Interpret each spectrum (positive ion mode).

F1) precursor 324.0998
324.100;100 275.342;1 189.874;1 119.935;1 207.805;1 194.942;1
The ion is C17H19KNO3+. Another ion of the same compound would help confirm this.

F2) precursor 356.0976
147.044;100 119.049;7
Ion C15H18NO9+, likely [M+NH4]+ of C15H14O9; structure open. Estimated probability 0.85.
Chance of each structure for C15H14O9 [M+NH4]+: 10% 2-O-acetyl-trans-coutaric acid, CC(=O)OC(C(=O)O)C(OC(=O)C=Cc1ccc(O)cc1)C(=O)O; 9% O=C(O)CC(C(=O)O)C(OC(=O)C=Cc1ccc(O)cc1)C(=O)O; 5% O=C(O)CC(CC(=O)O)(OC(=O)C=Cc1ccc(O)cc1)C(=O)O (in silico); 76% none of these
Assigned peaks: 147.044 = C9H7O2+; 119.049 = C8H7O+

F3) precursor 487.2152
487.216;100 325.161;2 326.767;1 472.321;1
Best ion formula, uncertain: C21H36NaO11+. A better scan would help confirm this.

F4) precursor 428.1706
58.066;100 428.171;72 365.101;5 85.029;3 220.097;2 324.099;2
Best ion formula, uncertain: C23H26NO7+. Estimated probability 0.86.
Chance of each structure: 30% Narceine, COc1ccc(C(=O)Cc2c(CCN(C)C)cc3c(c2OC)OCO3)c(C(=O)O)c1OC as [M+H-H2O]+; 26% COc1ccc2c(c1OC)C(=O)OC2C1c2c(cc3c(c2OC)OCO3)CC[N+]1(C)C as [M]+; 44% none of these
Assigned peaks: 428.171 = C23H26NO7+ (precursor); 58.066 = C3H8N+

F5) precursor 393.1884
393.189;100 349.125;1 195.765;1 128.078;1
The ion is C19H30NaO7+. Another ion of the same compound would help confirm this.

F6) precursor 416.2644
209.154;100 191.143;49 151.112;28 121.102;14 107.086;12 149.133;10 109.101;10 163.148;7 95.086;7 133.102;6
Ion C21H38NO7+, likely [M+NH4]+ of C21H34O7; structure open. Estimated probability 0.86.
Assigned peaks: 209.154 = C13H21O2+; 191.143 = C13H19O+; 163.148 = C12H19+; 151.112 = C10H15O+; 149.133 = C11H17+; 133.102 = C10H13+; 121.102 = C9H13+; 109.101 = C8H13+; 107.086 = C8H11+; 95.086 = C7H11+

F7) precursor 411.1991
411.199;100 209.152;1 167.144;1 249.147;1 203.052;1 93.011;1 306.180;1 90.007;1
Best ion formula, uncertain: C19H32NaO8+. Estimated probability 0.72.
Assigned peaks: 411.199 = C19H32NaO8+ (precursor); 249.147 = C13H22NaO3+ (C6H10O5 lost); 209.152 = C11H22NaO2+; 203.052 = C6H12NaO6+; 167.144 = C11H19O+

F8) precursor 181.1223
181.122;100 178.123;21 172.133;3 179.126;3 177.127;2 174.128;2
The ion is C11H17O2+. A better scan would help confirm this.

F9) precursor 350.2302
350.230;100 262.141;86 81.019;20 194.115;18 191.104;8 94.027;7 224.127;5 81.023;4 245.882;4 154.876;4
Ion C18H33NNaO4+, likely [M+Na]+ of C18H33NO4; structure open. Estimated probability 0.74.
Chance of each structure for C18H33NO4 [M+Na]+: 7% CCCCCC=CCC(=CCCCCCCCC(=O)O)N(O)O; 5% 9-hydroxy-10-nitrooctadec-12-enal, CCCCCC=CCC(C(O)CCCCCCCC=O)[N+](=O)[O-]; 88% none of these
Assigned peaks: 350.230 = C18H33NNaO4+ (precursor); 262.141 = C13H21NNaO3+ (C5H12O lost); 224.127 = C10H19NNaO3+ (C8H14O lost); 194.115 = C9H17NNaO2+ (C9H16O2 lost); 191.104 = C10H16NaO2+ (C8H17NO2 lost); 94.027 = C3H5NNaO+; 81.019 = CH5O4+

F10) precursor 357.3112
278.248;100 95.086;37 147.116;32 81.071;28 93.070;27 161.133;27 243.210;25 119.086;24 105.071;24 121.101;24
Best ion formula, uncertain: C20H41N2O3+. Estimated probability 0.71.
Assigned peaks: 278.248 = C18H32NO+ (C2H9NO2 lost); 243.210 = C18H27+ (C2H14N2O3 lost); 161.133 = C12H17+ (C8H24N2O3 lost); 147.116 = C11H15+; 121.101 = C9H13+; 119.086 = C9H11+; 105.071 = C8H9+; 95.086 = C7H11+; 93.070 = C7H9+; 81.071 = C6H9+

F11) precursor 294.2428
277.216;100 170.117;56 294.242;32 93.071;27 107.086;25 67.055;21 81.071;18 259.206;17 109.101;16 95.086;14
Tentatively the lipid FA 18:3;O amide (C18H31NO2, [M+H]+). Estimated probability 0.80.
Assigned peaks: 294.242 = C18H32NO2+ (precursor); 277.216 = C18H29O2+ (NH3 lost); 259.206 = C18H27O+ (H2O + NH3 lost); 170.117 = C9H16NO2+ (C9H16 lost); 109.101 = C8H13+ (C10H19NO2 lost); 107.086 = C8H11+ (C10H21NO2 lost); 95.086 = C7H11+ (C11H21NO2 lost); 93.071 = C7H9+; 81.071 = C6H9+; 67.055 = C5H7+

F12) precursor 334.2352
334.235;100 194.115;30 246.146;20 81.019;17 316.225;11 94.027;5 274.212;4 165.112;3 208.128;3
Best ion formula, uncertain: C18H33NNaO3+. Estimated probability 0.71.
Assigned peaks: 334.235 = C18H33NNaO3+ (precursor); 316.225 = C18H31NNaO2+ (H2O lost); 246.146 = C13H21NNaO2+ (C5H12O lost); 194.115 = C9H17NNaO2+ (C9H16O lost); 94.027 = C3H5NNaO+

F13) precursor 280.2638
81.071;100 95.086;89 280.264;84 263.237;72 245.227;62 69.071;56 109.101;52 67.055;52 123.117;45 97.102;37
Tentatively the lipid FA 18:2 amide (C18H33NO, [M+H]+). Estimated probability 0.64.
Assigned peaks: 280.264 = C18H34NO+ (precursor); 263.237 = C18H31O+ (NH3 lost); 245.227 = C18H29+ (H2O + NH3 lost); 123.117 = C9H15+ (C9H19NO lost); 109.101 = C8H13+ (C10H21NO lost); 97.102 = C7H13+ (C11H21NO lost); 95.086 = C7H11+ (C11H23NO lost); 81.071 = C6H9+ (C12H25NO lost); 69.071 = C5H9+; 67.055 = C5H7+

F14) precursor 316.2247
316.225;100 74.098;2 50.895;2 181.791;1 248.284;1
The ion is C18H31NNaO2+. Another ion of the same compound would help confirm this.

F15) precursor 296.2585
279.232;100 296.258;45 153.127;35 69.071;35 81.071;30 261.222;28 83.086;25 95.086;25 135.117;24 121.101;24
Tentatively the lipid FA 18:2;O amide (C18H33NO2, [M+H]+). Estimated probability 0.52.
Assigned peaks: 296.258 = C18H34NO2+ (precursor); 279.232 = C18H31O2+ (NH3 lost); 261.222 = C18H29O+ (H2O + NH3 lost); 153.127 = C10H17O+ (C8H17NO lost); 135.117 = C10H15+ (C8H19NO2 lost); 121.101 = C9H13+ (C9H21NO2 lost); 95.086 = C7H11+; 83.086 = C6H11+; 81.071 = C6H9+; 69.071 = C5H9+

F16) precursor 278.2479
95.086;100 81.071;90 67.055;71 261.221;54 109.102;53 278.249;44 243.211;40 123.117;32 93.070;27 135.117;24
Likely the lipid FA 18:3 amide (C18H31NO, [M+H]+). Estimated probability 0.72.
Assigned peaks: 278.249 = C18H32NO+ (precursor); 261.221 = C18H29O+ (NH3 lost); 243.211 = C18H27+ (H2O + NH3 lost); 135.117 = C10H15+ (C8H17NO lost); 123.117 = C9H15+ (C9H17NO lost); 109.102 = C8H13+ (C10H19NO lost); 95.086 = C7H11+ (C11H21NO lost); 93.070 = C7H9+ (C11H23NO lost); 81.071 = C6H9+ (C12H23NO lost); 67.055 = C5H7+

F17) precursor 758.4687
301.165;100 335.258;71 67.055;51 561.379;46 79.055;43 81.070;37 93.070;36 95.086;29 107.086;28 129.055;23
Ion C39H68NO13+, likely [M+NH4]+ of C39H64O13; structure open. Estimated probability 0.72.
Assigned peaks: 561.379 = C33H53O7+ (C6H15NO6 lost); 335.258 = C21H35O3+; 301.165 = C15H25O6+; 129.055 = C6H9O3+; 107.086 = C8H11+; 95.086 = C7H11+; 93.070 = C7H9+; 81.070 = C6H9+; 79.055 = C6H7+; 67.055 = C5H7+

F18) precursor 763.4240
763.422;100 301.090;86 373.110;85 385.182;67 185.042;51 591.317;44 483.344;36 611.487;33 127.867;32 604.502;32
Ion C39H64NaO13+, likely [M+Na]+ of C39H64O13; structure open.

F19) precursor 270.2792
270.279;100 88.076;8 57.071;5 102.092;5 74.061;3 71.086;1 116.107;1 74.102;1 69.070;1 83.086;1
[M+H]+ of C17H35NO; a weak lead is Heptadecanamide, CCCCCCCCCCCCCCCCC(N)=O or something close to it. Class: Fatty Acyls. Estimated probability 0.58.
Chance of each structure for C17H35NO [M+H]+: 58% Heptadecanamide, CCCCCCCCCCCCCCCCC(N)=O; 42% none of these
Assigned peaks: 270.279 = C17H36NO+ (precursor); 116.107 = C6H14NO+ (C11H22 lost); 102.092 = C5H12NO+ (C12H24 lost); 88.076 = C4H10NO+ (C13H26 lost); 83.086 = C6H11+ (C11H25NO lost); 74.061 = C3H8NO+ (C14H28 lost); 71.086 = C5H11+ (C12H25NO lost); 69.070 = C5H9+; 57.071 = C4H9+

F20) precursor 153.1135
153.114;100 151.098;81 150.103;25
Ion C7H13N4+, likely [M+H]+ of C7H12N4; structure open.

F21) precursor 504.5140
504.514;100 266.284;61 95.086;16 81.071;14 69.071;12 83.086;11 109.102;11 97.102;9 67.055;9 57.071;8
[M+H]+ of C34H65NO; a weak lead is N-[(9Z,12Z)-octadeca-9,12-dienyl]hexadecanamide, CCCCCC=CCC=CCCCCCCCCNC(=O)CCCCCCCCCCCCCCC or something close to it. Estimated probability 0.54.
Chance of each structure: 54% N-[(9Z,12Z)-octadeca-9,12-dienyl]hexadecanamide, CCCCCC=CCC=CCCCCCCCCNC(=O)CCCCCCCCCCCCCCC as [M+H]+; 5% N-[(Z)-18-hydroxyoctadec-9-enyl]hexadecanamide, CCCCCCCCCCCCCCCC(=O)NCCCCCCCCC=CCCCCCCCCO as [M+H-H2O]+; 4% N-[(E,2S,3R)-3-hydroxyoctadec-4-en-2-yl]hexadecanamide, CCCCCCCCCCCCCC=CC(O)C(C)NC(=O)CCCCCCCCCCCCCCC as [M+H-H2O]+; 37% none of these
Assigned peaks: 504.514 = C34H66NO+ (precursor); 266.284 = C18H36N+; 109.102 = C8H13+; 97.102 = C7H13+; 95.086 = C7H11+; 83.086 = C6H11+; 81.071 = C6H9+; 69.071 = C5H9+; 67.055 = C5H7+; 57.071 = C4H9+
